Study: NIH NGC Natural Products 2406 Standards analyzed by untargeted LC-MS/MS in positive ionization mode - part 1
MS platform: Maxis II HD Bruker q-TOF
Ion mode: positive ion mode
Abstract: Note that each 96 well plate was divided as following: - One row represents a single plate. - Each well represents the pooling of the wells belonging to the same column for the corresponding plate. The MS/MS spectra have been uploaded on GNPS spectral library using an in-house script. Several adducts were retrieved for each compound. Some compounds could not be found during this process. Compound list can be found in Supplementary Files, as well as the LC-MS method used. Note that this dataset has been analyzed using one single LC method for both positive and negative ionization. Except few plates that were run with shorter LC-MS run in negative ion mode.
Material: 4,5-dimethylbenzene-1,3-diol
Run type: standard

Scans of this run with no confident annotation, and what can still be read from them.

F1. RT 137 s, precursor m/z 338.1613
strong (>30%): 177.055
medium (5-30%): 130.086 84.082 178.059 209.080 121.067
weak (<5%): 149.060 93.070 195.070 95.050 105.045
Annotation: Ion formula probably C17H24NO6+. Confidence 0.71.
Fragment ions: 209.080: C11H13O4+; 177.055: C10H9O3+; 149.060: C9H9O2+; 130.086: C6H12NO2+; 84.082: C5H10N+

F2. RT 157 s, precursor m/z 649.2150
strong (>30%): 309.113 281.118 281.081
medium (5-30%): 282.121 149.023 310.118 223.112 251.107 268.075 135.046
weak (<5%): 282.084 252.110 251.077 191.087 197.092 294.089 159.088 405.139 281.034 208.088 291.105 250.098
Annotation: Ion formula probably C31H37O15+. Class: 2-arylbenzofuran flavonoids. Confidence 0.89.
Fragment ions: 309.113: C19H17O4+; 281.118: C18H17O3+; 281.081: C17H13O4+; 251.107: C17H15O2+; 223.112: C16H15O+; 149.023: C8H5O3+; 135.046: C8H7O2+

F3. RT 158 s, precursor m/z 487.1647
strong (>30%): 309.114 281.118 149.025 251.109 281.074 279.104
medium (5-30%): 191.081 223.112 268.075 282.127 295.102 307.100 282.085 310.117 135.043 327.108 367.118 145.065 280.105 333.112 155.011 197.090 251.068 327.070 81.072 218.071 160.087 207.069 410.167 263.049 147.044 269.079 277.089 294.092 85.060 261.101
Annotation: Ion formula probably C25H27O10+. Confidence 0.80.
Fragment ions: 367.118: C21H19O6+; 333.112: C21H17O4+; 327.108: C15H19O8+; 327.070: C14H15O9+; 295.102: C11H19O9+; 281.118: C18H17O3+; 279.104: C18H15O3+; 277.089: C11H17O8+; 251.109: C17H15O2+; 251.068: C16H11O3+; 223.112: C16H15O+; 149.025: C8H5O3+; 147.044: C9H7O2+; 145.065: C10H9O+; 135.043: C8H7O2+
Ranked candidates for C25H28O11 [M+H-H2O]+: COc1cc(C(O)CCOC2OC(CO)C(O)C(O)C2O)cc2cc(-c3ccc4c(c3)OCO4)oc12 0.30; none of these 0.70

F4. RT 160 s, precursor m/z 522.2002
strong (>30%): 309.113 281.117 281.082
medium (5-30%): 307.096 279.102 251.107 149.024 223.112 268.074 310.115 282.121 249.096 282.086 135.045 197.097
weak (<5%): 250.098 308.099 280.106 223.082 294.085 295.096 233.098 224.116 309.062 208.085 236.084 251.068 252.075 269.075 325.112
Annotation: Likely COc1cc(C(O)CCOC2OC(CO)C(O)C(O)C2O)cc2cc(-c3ccc4c(c3)OCO4)oc12 or a close isomer (C25H28O11, [M+NH4]+). Class: 2-arylbenzofuran flavonoids. Confidence 0.80.
Fragment ions: 309.113: C19H17O4+; 281.117: C18H17O3+; 281.082: C17H13O4+; 279.102: C18H15O3+; 268.074: C19H10NO+; 251.107: C17H15O2+; 249.096: C10H17O7+; 223.112: C16H15O+; 197.097: C14H13O+; 149.024: C8H5O3+; 135.045: C8H7O2+
Ranked candidates for C25H28O11 [M+NH4]+: COc1cc(C(O)CCOC2OC(CO)C(O)C(O)C2O)cc2cc(-c3ccc4c(c3)OCO4)oc12 0.80; none of these 0.20

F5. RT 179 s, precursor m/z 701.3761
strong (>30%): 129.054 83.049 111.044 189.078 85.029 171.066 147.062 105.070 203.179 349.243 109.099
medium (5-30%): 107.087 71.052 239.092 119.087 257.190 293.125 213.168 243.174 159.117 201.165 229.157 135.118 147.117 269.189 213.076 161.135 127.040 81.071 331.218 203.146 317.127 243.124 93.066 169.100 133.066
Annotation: Ion formula probably C35H57O14+. Confidence 0.80.
Fragment ions: 293.125: C12H21O8+; 269.189: C19H25O+; 257.190: C18H25O+; 243.174: C17H23O+; 243.124: C12H19O5+; 239.092: C12H15O5+; 229.157: C16H21O+; 213.076: C10H13O5+; 203.179: C15H23+; 201.165: C15H21+; 189.078: C8H13O5+; 171.066: C8H11O4+; 169.100: C13H13+; 159.117: C12H15+; 147.117: C11H15+; 135.118: C10H15+; 133.066: C9H9O+; 129.054: C6H9O3+; 127.040: C6H7O3+; 119.087: C9H11+; 111.044: C6H7O2+; 107.087: C8H11+; 105.070: C8H9+; 85.029: C4H5O2+; 83.049: C5H7O+; 81.071: C6H9+

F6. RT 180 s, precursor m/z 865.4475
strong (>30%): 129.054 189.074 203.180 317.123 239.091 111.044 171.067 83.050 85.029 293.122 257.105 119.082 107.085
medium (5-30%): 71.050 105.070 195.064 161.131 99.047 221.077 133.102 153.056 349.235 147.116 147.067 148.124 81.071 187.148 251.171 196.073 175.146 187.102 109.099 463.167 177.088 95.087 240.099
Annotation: Tentatively C=CC(C)(O)CCC=C(C)CCC=C(C)COC1OC(C)C(OC2OC(C)C(OC3OC(C)C(OC4OC(C)C(OC(C)=O)C(O)C4O)C(O)C3O)C(O)C2O)C(O)C1O or a related isomer (C41H68O19, [M+H]+). Class: Prenol lipids. Confidence 0.70.
Fragment ions: 349.235: C21H33O4+; 317.123: C14H21O8+; 293.122: C12H21O8+; 257.105: C12H17O6+; 239.091: C12H15O5+; 203.180: C15H23+; 195.064: C10H11O4+; 189.074: C8H13O5+; 187.148: C14H19+; 175.146: C13H19+; 171.067: C8H11O4+; 161.131: C12H17+; 153.056: C8H9O3+; 147.116: C11H15+; 147.067: C6H11O4+; 133.102: C10H13+; 129.054: C6H9O3+; 111.044: C6H7O2+; 107.085: C8H11+; 105.070: C8H9+; 95.087: C7H11+; 85.029: C4H5O2+; 83.050: C5H7O+; 81.071: C6H9+; 71.050: C4H7O+
Ranked candidates for C41H68O19 [M+H]+: C=CC(C)(O)CCC=C(C)CCC=C(C)COC1OC(C)C(OC2OC(C)C(OC3OC(C)C(OC4OC(C)C(OC(C)=O)C(O)C4O)C(O)C3O)C(O)C2O)C(O)C1O 0.70; none of these 0.30

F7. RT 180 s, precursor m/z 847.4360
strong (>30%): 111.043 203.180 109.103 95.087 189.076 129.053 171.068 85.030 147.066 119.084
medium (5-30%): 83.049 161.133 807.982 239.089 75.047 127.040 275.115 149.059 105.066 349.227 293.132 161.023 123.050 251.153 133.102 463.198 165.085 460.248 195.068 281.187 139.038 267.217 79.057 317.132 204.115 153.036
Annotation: Tentatively C=CC(C)(O)CCC=C(C)CCC=C(C)COC1OC(C)C(OC2OC(C)C(OC3OC(C)C(OC4OC(C)C(OC(C)=O)C(O)C4O)C(O)C3O)C(O)C2O)C(O)C1O or a related isomer (C41H68O19, [M+H-H2O]+). Confidence 0.59.
Fragment ions: 317.132: C25H17+; 293.132: C23H17+; 281.187: C20H25O+; 275.115: C12H19O7+; 239.089: C12H15O5+; 203.180: C15H23+; 189.076: C8H13O5+; 161.133: C12H17+; 161.023: C9H5O3+; 149.059: C9H9O2+; 147.066: C6H11O4+; 139.038: C7H7O3+; 133.102: C10H13+; 127.040: C6H7O3+; 119.084: C9H11+; 111.043: C6H7O2+; 95.087: C7H11+; 83.049: C5H7O+
Ranked candidates for C41H68O19 [M+H-H2O]+: C=CC(C)(O)CCC=C(C)CCC=C(C)COC1OC(C)C(OC2OC(C)C(OC3OC(C)C(OC4OC(C)C(OC(C)=O)C(O)C4O)C(O)C3O)C(O)C2O)C(O)C1O 0.15; none of these 0.85

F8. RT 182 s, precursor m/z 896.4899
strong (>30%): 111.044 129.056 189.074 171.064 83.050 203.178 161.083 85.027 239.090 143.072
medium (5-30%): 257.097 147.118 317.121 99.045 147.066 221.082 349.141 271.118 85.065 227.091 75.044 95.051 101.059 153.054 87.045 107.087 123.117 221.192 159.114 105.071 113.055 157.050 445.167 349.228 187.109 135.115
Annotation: Ion formula probably C42H74NO19+. Confidence 0.76.
Fragment ions: 349.141: C22H21O4+; 317.121: C14H21O8+; 271.118: C13H19O6+; 257.097: C19H13O+; 239.090: C12H15O5+; 227.091: C11H15O5+; 221.192: C15H25O+; 221.082: C12H13O4+; 203.178: C15H23+; 189.074: C8H13O5+; 171.064: C8H11O4+; 161.083: C7H13O4+; 157.050: C7H9O4+; 153.054: C8H9O3+; 147.118: C11H15+; 147.066: C6H11O4+; 129.056: C6H9O3+; 123.117: C9H15+; 111.044: C6H7O2+; 107.087: C8H11+; 105.071: C8H9+; 101.059: C5H9O2+; 99.045: C5H7O2+; 95.051: C6H7O+; 87.045: C4H7O2+; 85.065: C5H9O+; 85.027: C4H5O2+; 83.050: C5H7O+; 75.044: C3H7O2+

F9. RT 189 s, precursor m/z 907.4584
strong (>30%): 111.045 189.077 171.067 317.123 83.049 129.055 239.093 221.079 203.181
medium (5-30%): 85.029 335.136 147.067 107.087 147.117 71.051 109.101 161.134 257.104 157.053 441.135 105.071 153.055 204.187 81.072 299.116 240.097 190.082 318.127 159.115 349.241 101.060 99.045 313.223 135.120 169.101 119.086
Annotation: Ion C43H71O20+, likely [M+H]+ of C43H70O20; structure open. Class: Prenol lipids. Confidence 0.76.
Fragment ions: 349.241: C21H33O4+; 335.136: C14H23O9+; 317.123: C14H21O8+; 257.104: C12H17O6+; 239.093: C12H15O5+; 221.079: C12H13O4+; 203.181: C15H23+; 189.077: C8H13O5+; 171.067: C8H11O4+; 169.101: C13H13+; 161.134: C12H17+; 159.115: C12H15+; 153.055: C8H9O3+; 147.117: C11H15+; 129.055: C6H9O3+; 119.086: C9H11+; 111.045: C6H7O2+; 109.101: C8H13+; 107.087: C8H11+; 105.071: C8H9+; 101.060: C5H9O2+; 99.045: C5H7O2+; 85.029: C4H5O2+; 83.049: C5H7O+; 71.051: C4H7O+
Ranked candidates for C43H70O20 [M+H]+: C=CC(C)(O)CCC=C(C)CCC=C(C)COC1OC(C)C(OC2OC(C)C(OC3OC(C)C(OC4OC(C)C(OC(C)=O)C(O)C4O)C(O)C3O)C(O)C2O)C(OC(C)=O)C1O (in silico) 0.12; C=CC(C)(CCC=C(C)CCC=C(C)COC1OC(C)C(OC2OC(C)C(OC3OC(C)C(OC4OC(C)C(OC(C)=O)C(O)C4O)C(O)C3O)C(O)C2O)C(O)C1O)OC(C)=O (in silico) 0.03; none of these 0.85

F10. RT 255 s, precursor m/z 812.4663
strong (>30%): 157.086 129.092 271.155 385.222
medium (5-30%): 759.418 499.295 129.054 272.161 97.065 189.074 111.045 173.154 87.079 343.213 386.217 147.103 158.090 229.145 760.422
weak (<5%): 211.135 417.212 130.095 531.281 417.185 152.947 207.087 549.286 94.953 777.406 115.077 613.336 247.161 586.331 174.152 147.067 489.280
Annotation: Likely CCC(C)C(OC(C)=O)C(=O)OC(C(=O)OC(C(=O)OC(C(=O)OC(C(=O)OCC(O)C(O)C(O)C(O)CO)C(C)CC)C(C)CC)C(C)CC)C(C)CC or a close isomer (C38H66O17, [M+NH4]+). Confidence 0.88.
Fragment ions: 759.418: C38H63O15+ (loss of 2 H2O + NH3); 499.295: C26H43O9+; 417.212: C20H33O9+; 386.217: C19H32NO7+; 385.222: C20H33O7+; 343.213: C18H31O6+; 271.155: C14H23O5+; 229.145: C12H21O4+; 189.074: C8H13O5+; 173.154: C10H21O2+; 157.086: C8H13O3+; 147.103: C7H15O3+; 129.092: C7H13O2+; 129.054: C6H9O3+; 111.045: C6H7O2+; 97.065: C6H9O+; 87.079: C5H11O+
Ranked candidates for C38H66O17 [M+NH4]+: CCC(C)C(OC(C)=O)C(=O)OC(C(=O)OC(C(=O)OC(C(=O)OC(C(=O)OCC(O)C(O)C(O)C(O)CO)C(C)CC)C(C)CC)C(C)CC)C(C)CC 0.32; CCC(C)C(OC(C)=O)C(=O)OC(C(=O)OC(C(=O)OC(C(=O)OC(C(=O)OC(CO)C(O)C(O)C(O)CO)C(C)CC)C(C)CC)C(C)CC)C(C)CC 0.22; CCC(C)C(OC(C)=O)C(=O)OC(C(=O)OC(C(=O)OC(C(=O)OC(C(=O)OC(C(O)CO)C(O)C(O)CO)C(C)CC)C(C)CC)C(C)CC)C(C)CC (in silico) 0.04; none of these 0.42

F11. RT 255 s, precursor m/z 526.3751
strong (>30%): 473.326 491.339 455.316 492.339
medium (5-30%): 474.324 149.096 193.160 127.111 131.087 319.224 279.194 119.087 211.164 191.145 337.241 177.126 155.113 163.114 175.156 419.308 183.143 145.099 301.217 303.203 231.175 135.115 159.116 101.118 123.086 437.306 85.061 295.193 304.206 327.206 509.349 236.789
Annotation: Ion formula probably C29H52NO7+. Confidence 0.63.
Fragment ions: 509.349: C29H49O7+ (loss of NH3); 491.339: C29H47O6+ (loss of H2O + NH3); 474.324: C28H44NO5+ (loss of CH8O2); 473.326: C29H45O5+ (loss of 2 H2O + NH3); 455.316: C29H43O4+ (loss of H9NO3); 437.306: C29H41O3+ (loss of H11NO4); 337.241: C20H33O4+; 319.224: C20H31O3+; 295.193: C17H27O4+; 279.194: C17H27O3+; 231.175: C16H23O+; 193.160: C13H21O+; 191.145: C13H19O+; 177.126: C12H17O+; 159.116: C12H15+; 149.096: C10H13O+; 145.099: C11H13+; 131.087: C10H11+; 127.111: C8H15O+; 119.087: C9H11+

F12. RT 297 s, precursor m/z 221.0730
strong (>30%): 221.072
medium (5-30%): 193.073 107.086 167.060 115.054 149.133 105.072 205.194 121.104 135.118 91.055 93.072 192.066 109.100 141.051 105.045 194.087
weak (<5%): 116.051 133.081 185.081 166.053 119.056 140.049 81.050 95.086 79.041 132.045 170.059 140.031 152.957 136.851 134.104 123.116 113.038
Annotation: Ion formula probably C14H9N2O+. This scan alone may not settle the call.
